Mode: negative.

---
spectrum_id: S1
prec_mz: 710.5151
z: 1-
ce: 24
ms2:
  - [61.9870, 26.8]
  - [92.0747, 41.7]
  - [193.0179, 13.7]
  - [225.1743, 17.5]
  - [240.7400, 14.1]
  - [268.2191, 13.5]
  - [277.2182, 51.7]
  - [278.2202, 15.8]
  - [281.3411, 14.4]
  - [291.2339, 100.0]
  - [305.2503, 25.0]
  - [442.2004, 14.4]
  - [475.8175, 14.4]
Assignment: The ion is C40H73NO7P-. Likely class: Glycerophospholipids. A better scan would help confirm this. tR 13.6 min.
Peaks: 442.2004 C21H33NO7P- | 291.2339 C19H31O2- | 277.2182 C18H29O2-

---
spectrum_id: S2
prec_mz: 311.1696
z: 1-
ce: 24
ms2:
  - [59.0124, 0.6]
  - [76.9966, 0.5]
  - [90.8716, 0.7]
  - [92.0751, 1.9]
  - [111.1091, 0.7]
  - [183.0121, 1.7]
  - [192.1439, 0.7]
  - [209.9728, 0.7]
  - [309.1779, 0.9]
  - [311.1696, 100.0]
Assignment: The ion is C17H27O3S-. A better scan would help confirm this. tR 13.7 min.

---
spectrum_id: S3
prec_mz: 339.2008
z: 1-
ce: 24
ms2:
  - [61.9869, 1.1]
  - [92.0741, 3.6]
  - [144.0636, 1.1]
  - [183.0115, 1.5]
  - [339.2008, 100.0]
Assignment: Best ion formula, uncertain: C19H31O3S-. A better scan would help confirm this. tR 13.7 min.

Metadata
Organism: Homo sapiens
Instrument: Thermo Q Exactive Orbitrap
Run details: genotype: IFITM3 overexpression; strain: THP1; material: cultured cells; chromatography: Reversed phase; ACQUITY UPLC HSS T3 (150 x 2.1mm,1.8um); group: THP1 Oe-IFITM3
Study: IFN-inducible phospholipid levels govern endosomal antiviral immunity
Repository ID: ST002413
